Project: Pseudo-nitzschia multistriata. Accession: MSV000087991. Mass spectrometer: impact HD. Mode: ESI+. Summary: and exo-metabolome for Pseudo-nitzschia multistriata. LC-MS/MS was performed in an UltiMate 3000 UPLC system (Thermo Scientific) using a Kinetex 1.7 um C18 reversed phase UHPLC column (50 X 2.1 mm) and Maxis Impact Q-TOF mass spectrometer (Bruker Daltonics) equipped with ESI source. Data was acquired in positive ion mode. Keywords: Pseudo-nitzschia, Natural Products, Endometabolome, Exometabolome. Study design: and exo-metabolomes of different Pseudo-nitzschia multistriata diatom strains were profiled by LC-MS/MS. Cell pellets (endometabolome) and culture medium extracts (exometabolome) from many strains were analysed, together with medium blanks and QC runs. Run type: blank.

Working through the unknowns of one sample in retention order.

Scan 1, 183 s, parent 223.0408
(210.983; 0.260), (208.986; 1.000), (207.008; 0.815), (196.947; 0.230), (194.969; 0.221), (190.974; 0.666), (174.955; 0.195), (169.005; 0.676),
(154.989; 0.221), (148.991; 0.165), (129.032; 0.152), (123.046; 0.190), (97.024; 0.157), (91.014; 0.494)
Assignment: Likely inorganic or metal-containing ion. This scan alone may not settle the call.

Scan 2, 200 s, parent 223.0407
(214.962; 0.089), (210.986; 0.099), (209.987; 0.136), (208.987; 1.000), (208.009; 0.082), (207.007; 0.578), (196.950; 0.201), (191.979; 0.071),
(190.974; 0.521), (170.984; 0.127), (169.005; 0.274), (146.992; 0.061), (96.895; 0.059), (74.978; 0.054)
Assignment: Likely inorganic or metal-containing ion.

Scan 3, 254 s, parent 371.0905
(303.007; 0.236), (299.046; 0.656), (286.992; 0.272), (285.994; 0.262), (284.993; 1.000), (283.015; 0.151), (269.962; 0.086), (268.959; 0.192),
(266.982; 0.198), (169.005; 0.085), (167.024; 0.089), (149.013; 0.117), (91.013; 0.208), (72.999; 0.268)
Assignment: Likely iron adduct ion: FeC14H23N2O6+. This scan alone may not settle the call.

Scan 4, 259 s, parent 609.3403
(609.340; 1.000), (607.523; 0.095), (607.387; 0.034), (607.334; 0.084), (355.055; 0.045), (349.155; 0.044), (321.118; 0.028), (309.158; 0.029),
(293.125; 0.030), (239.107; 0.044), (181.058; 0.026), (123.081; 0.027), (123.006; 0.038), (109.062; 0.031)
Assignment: No confident match or formula.

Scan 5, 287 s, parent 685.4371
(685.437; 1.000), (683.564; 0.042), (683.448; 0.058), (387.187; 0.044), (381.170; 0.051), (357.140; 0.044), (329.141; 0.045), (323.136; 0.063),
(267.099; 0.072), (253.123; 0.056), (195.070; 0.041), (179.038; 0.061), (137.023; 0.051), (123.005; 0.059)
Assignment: Composition C42H63NaO4P+; not identified further. This ion alone may not settle the call.

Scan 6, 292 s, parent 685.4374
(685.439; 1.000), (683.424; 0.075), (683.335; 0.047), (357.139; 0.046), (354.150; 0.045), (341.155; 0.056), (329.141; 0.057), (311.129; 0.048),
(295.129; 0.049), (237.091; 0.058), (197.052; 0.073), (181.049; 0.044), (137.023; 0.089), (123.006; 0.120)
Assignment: Composition C42H63NaO4P+; not identified further. This ion alone may not settle the call.

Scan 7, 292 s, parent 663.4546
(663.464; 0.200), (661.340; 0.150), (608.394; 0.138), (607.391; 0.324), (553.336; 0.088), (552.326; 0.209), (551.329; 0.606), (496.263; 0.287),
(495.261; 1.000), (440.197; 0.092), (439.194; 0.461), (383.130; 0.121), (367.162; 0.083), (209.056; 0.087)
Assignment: Composition C42H64O4P+; not identified further. This scan alone may not settle the call.

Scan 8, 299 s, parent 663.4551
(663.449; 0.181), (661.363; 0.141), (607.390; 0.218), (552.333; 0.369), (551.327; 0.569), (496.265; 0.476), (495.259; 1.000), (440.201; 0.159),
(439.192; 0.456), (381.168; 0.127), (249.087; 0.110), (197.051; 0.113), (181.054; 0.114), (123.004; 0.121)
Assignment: Composition C42H64O4P+; not identified further. Much of the strong signal is not assigned to this ion.

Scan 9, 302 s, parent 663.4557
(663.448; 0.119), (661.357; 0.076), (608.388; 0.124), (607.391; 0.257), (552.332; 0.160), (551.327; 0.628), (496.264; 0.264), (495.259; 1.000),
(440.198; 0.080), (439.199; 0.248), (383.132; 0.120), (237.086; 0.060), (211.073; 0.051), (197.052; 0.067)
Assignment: Composition C42H64O4P+; not identified further. This scan alone may not settle the call. Much of the strong signal is not assigned to this ion.

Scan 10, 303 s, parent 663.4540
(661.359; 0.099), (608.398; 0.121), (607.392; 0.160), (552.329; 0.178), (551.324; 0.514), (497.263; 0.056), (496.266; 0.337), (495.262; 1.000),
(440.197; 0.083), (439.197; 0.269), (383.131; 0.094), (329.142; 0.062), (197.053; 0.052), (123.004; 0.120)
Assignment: Composition C42H64O4P+; not identified further. This scan alone may not settle the call.

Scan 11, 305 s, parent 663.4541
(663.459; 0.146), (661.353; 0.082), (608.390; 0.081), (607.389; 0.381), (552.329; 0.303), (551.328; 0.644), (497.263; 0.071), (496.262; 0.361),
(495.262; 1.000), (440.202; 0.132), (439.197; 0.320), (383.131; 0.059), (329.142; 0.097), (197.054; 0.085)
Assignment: Composition C42H64O4P+; not identified further. This scan alone may not settle the call.

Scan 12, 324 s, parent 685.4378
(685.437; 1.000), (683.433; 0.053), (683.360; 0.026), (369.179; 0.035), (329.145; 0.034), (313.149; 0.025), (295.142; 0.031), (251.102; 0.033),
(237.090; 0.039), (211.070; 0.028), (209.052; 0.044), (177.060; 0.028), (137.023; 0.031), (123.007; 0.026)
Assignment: Composition C42H63NaO4P+; not identified further. This ion alone may not settle the call.

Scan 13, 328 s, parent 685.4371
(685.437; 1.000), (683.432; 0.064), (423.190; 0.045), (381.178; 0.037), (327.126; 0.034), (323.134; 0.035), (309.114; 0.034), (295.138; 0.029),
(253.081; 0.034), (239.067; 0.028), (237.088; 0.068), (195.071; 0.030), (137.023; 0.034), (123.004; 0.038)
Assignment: Composition C42H63NaO4P+; not identified further. This ion alone may not settle the call.

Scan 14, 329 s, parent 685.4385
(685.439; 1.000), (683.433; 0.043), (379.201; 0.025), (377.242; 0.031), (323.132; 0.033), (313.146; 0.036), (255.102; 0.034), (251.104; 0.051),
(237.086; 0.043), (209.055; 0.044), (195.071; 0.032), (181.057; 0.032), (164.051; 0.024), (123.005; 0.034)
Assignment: Ion formula probably C42H63NaO4P+. This ion alone may not settle the call.

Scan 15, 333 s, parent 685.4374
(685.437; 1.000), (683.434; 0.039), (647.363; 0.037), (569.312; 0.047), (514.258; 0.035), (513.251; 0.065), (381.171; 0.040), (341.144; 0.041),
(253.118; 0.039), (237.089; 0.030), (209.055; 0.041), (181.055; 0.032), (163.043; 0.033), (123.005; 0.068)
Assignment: Composition C42H63NaO4P+; not identified further. This ion alone may not settle the call.

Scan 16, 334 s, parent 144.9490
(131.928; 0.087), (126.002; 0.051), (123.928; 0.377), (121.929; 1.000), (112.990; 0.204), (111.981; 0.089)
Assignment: Likely inorganic or metal-containing ion.

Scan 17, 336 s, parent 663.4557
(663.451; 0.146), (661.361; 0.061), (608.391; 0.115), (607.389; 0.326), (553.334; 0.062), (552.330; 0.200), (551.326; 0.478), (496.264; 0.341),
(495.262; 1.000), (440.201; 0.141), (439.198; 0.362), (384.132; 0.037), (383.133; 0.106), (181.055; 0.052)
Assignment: Composition C42H64O4P+; not identified further. This scan alone may not settle the call.

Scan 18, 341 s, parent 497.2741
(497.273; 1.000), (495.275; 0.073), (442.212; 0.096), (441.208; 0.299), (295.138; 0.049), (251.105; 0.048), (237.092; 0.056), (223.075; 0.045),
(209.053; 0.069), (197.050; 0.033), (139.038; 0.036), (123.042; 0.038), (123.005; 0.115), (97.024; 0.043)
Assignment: Unknown.

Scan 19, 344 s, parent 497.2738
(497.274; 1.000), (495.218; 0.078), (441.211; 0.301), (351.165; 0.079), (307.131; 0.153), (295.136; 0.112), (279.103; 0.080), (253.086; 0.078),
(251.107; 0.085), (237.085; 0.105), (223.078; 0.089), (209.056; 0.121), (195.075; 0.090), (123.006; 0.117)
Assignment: Mass differences fit C4H8 to 441.211.

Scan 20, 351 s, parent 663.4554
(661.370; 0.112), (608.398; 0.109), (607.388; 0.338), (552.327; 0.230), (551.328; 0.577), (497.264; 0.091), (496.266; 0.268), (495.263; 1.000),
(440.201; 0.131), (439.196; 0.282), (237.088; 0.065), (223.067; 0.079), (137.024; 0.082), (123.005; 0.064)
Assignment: Ion formula probably C42H64O4P+. The call may need more than this one scan.

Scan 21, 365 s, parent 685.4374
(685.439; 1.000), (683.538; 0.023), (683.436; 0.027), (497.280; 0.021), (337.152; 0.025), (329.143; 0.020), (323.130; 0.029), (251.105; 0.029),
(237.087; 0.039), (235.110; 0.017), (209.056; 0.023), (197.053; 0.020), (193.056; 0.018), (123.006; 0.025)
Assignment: Ion formula probably C42H63NaO4P+. This ion alone may not settle the call.

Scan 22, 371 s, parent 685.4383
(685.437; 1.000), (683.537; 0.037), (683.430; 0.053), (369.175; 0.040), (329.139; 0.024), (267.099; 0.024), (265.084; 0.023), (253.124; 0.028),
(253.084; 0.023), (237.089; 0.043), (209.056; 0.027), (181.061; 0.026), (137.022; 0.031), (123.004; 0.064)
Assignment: Composition C42H63NaO4P+; not identified further. This ion alone may not settle the call.

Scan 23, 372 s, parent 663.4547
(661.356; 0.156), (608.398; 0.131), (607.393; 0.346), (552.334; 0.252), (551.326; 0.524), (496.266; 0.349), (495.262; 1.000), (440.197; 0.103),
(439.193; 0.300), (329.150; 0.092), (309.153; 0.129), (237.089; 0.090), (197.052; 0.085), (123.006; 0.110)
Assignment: Composition C42H64O4P+; not identified further.

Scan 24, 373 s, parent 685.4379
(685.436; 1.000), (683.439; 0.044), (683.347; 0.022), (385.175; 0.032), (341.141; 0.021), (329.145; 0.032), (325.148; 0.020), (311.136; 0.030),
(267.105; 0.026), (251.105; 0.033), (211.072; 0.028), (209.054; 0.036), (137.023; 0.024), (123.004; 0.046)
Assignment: Composition C42H63NaO4P+; not identified further. This ion alone may not settle the call.

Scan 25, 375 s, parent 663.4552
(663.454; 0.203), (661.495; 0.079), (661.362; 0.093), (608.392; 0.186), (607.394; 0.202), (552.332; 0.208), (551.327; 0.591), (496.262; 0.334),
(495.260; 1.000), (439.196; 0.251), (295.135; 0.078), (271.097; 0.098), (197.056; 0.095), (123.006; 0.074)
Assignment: Composition C42H64O4P+; not identified further. This scan alone may not settle the call. Much of the strong signal is not assigned to this ion.

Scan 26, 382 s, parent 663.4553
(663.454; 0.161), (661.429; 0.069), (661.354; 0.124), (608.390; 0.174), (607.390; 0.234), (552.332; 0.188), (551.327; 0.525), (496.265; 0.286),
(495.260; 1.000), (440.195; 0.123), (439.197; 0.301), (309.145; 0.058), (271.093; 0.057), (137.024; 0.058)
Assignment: Composition C42H64O4P+; not identified further. This scan alone may not settle the call. Much of the strong signal is not assigned to this ion.

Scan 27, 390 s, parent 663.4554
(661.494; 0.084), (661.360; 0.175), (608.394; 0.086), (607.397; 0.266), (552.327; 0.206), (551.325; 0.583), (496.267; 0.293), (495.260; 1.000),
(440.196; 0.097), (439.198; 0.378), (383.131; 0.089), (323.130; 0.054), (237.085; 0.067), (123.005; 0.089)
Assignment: Composition C42H64O4P+; not identified further. This scan alone may not settle the call. Much of the strong signal is not assigned to this ion.

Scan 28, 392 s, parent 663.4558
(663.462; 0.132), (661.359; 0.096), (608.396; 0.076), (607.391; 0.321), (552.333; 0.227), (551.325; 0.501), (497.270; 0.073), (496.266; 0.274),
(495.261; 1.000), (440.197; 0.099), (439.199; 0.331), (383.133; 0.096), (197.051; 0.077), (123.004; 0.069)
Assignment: Composition C42H64O4P+; not identified further. This scan alone may not settle the call.

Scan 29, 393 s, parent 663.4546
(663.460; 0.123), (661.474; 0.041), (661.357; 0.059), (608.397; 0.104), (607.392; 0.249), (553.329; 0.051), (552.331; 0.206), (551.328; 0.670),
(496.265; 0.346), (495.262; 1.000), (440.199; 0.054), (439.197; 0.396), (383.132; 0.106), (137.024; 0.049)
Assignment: Composition C42H64O4P+; not identified further. This scan alone may not settle the call.
